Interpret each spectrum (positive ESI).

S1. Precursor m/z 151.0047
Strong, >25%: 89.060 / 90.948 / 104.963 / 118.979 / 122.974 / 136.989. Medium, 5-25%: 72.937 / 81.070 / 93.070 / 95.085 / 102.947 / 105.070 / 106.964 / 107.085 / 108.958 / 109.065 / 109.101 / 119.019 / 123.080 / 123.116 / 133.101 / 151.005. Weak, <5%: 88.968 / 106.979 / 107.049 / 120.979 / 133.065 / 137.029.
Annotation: Reads as inorganic or metal-containing ion. Eluted at 17.8 min.

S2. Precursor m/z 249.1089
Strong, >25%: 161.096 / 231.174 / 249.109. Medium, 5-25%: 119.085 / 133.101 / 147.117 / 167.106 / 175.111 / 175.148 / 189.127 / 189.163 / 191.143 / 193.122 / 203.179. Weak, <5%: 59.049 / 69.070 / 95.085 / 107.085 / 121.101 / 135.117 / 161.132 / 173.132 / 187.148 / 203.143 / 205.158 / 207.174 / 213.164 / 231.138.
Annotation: Ion formula probably C12H18NaO4+. This ion alone may not settle the call. Eluted at 17.8 min.

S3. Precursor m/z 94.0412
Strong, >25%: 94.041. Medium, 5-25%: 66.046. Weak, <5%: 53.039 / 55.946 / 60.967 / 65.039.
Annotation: Losses from the precursor: CO to 66.046. Small ions: 65.039 C5H5+, 53.039 C4H5+. No confident formula. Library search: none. Eluted at 17.8 min.

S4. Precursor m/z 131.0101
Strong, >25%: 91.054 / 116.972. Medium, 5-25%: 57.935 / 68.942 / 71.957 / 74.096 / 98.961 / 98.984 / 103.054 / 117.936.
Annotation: Reads as inorganic or metal-containing ion. Eluted at 17.8 min.

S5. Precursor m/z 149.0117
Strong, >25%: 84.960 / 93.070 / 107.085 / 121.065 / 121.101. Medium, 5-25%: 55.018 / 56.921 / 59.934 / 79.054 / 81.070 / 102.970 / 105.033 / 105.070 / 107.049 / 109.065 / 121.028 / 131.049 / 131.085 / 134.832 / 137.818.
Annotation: Losses from the precursor: C2H6O to 102.970. Small ions: 55.018 C3H3O+. No confident formula. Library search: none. Eluted at 17.8 min.

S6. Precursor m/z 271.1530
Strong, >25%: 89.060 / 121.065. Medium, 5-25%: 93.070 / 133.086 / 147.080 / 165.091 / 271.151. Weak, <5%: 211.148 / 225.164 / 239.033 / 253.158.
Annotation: Assigned ions: 165.091 C10H13O2+, 133.086 C6H13O3+, 121.065 C8H9O+, 89.060 C4H9O2+. [M+H]+ of C14H22O5, probably 2-[2-[2-(2-phenoxyethoxy)ethoxy]ethoxy]ethanol, OCCOCCOCCOCCOc1ccccc1. Likely class: Phenol ethers. Eluted at 17.8 min.
Possible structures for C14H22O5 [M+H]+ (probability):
- 0.77 2-[2-[2-(2-phenoxyethoxy)ethoxy]ethoxy]ethanol, OCCOCCOCCOCCOc1ccccc1
- 0.23 something else

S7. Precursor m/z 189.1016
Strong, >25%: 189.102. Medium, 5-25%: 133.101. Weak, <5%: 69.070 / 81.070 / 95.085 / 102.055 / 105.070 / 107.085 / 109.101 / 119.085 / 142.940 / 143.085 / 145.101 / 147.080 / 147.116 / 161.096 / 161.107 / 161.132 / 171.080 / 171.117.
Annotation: Losses from the precursor: CO to 161.107. Assigned ions: 133.101 C10H13+, 119.085 C9H11+, 95.085 C7H11+. Ion formula probably C11H13N2O+. Eluted at 17.9 min.
Possible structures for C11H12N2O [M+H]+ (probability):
- 0.21 Antipyrine, Cc1cc(=O)n(-c2ccccc2)n1C
- 0.79 something else

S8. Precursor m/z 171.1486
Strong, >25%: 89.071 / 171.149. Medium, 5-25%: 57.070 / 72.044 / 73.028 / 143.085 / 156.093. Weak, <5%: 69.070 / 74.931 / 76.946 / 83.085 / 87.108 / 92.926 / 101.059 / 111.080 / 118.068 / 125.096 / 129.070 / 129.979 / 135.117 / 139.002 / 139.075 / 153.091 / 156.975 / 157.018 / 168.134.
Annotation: Main product ions: 125.096 C8H13O+, 89.071 C3H9N2O+, 83.085 C6H11+, 72.044 C3H6NO+, 69.070 C5H9+, 57.070 C4H9+. Tentatively 3-Cyclohexyl-1,1-dimethylurea, CN(C)C(=O)NC1CCCCC1 or a related isomer (C9H18N2O, [M+H]+). Eluted at 17.9 min.
Possible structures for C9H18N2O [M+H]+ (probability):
- 0.32 3-Cyclohexyl-1,1-dimethylurea, CN(C)C(=O)NC1CCCCC1
- 0.68 something else

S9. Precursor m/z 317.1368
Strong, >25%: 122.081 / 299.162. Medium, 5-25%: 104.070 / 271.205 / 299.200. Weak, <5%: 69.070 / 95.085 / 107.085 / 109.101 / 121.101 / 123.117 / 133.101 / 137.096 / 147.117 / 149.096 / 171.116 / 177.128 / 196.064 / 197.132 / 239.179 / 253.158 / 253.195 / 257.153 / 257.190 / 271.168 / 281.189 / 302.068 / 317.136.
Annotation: Small ions: 122.081 C4H12NO3+, 104.070 C4H10NO2+. No confident formula. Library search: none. Eluted at 17.9 min.

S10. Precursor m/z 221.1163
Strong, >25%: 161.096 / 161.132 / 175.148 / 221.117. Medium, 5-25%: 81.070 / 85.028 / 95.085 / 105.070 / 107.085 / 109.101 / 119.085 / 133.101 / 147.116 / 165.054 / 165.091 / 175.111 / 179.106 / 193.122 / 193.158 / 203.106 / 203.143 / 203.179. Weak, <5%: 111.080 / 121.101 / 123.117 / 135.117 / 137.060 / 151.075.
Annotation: Losses from the precursor: CH2O2 to 175.111, C4H8 to 165.054, C2H4O2 to 161.096, C2H2O3 to 147.116. Assigned ions: 175.111 C12H15O+, 161.096 C11H13O+, 147.116 C11H15+, 133.101 C10H13+, 119.085 C9H11+, 85.028 C4H5O2+. Ion formula C13H17O3+; adduct and structure open. Eluted at 17.9 min.

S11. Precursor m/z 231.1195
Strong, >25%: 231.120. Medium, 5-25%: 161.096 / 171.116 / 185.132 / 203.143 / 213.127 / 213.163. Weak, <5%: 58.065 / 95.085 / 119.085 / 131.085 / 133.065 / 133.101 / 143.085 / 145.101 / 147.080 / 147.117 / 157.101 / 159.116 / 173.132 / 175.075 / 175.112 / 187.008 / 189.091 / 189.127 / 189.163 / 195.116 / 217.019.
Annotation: Small ions: 173.132 C13H17+, 171.116 C13H15+, 157.101 C12H13+, 145.101 C11H13+, 143.085 C11H11+. No confident formula. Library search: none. Eluted at 17.9 min.

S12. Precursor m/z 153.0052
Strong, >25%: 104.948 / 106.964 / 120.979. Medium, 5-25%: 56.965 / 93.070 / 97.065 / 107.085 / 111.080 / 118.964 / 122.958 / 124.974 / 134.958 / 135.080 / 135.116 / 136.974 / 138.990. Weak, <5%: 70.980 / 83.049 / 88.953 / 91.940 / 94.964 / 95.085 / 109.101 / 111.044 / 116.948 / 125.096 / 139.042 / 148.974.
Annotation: Reads as inorganic or metal-containing ion. This scan alone may not settle the call. Eluted at 17.9 min.

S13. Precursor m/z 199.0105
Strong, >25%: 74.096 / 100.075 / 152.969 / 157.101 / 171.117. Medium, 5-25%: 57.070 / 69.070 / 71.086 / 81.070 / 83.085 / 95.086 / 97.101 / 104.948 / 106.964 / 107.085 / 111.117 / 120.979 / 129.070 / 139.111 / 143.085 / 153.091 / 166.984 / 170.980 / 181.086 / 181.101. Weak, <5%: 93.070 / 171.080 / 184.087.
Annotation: Reads as nickel adduct ion (NiC4H13O5+). This scan alone may not settle the call. Eluted at 17.9 min.

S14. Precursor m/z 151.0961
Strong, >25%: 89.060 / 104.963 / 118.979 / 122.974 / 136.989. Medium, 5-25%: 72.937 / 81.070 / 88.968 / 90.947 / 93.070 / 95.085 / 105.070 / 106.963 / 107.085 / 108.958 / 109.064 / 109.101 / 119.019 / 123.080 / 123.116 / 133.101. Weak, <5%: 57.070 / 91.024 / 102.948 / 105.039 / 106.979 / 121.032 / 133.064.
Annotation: C6H15O4+; most likely C6H14O4 as [M+H]+. No structure assigned. Much of the strong signal is not assigned to this ion. Eluted at 17.9 min.

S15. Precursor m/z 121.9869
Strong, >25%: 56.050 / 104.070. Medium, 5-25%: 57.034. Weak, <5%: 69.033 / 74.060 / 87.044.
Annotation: Reads as inorganic or metal-containing ion. This scan alone may not settle the call. Eluted at 17.9 min.

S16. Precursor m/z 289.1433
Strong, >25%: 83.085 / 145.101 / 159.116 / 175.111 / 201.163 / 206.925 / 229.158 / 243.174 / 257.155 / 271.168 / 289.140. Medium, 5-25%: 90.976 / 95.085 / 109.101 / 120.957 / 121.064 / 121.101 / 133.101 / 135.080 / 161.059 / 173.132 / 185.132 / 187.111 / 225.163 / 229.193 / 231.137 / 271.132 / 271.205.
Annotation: Losses from the precursor: H2O to 271.132. Ion formula probably C17H21O4+. This scan alone may not settle the call. Eluted at 17.9 min.

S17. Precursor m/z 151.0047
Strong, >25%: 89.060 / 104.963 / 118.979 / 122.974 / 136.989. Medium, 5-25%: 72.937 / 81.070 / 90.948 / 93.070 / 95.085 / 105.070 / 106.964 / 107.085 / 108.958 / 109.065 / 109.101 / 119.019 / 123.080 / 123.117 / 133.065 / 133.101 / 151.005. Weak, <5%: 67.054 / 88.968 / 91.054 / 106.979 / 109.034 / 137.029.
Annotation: Reads as inorganic or metal-containing ion. Eluted at 17.9 min.

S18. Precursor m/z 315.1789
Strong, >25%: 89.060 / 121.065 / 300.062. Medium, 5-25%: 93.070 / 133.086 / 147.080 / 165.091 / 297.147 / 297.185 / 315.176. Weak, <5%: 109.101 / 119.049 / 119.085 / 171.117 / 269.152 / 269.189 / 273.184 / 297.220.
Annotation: Ion formula probably C16H27O6+. This ion alone may not settle the call. Eluted at 18.0 min.

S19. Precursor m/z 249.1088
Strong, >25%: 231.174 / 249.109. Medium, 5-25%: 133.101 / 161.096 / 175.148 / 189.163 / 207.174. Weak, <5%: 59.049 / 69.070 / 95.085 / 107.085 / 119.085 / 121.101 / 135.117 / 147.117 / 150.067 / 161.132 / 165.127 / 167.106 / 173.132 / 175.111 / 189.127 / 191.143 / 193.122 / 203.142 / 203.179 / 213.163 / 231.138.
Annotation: Ion formula C12H18NaO4+; adduct and structure open. This ion alone may not settle the call. Eluted at 18.0 min.

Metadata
Mass spectrometer: Q Exactive HF
Method: LC-HRMS Q Exactive HF, positive mode
Material: river surface water
Extract: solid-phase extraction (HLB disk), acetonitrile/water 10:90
Setting: river, Luxembourg monitoring
Title: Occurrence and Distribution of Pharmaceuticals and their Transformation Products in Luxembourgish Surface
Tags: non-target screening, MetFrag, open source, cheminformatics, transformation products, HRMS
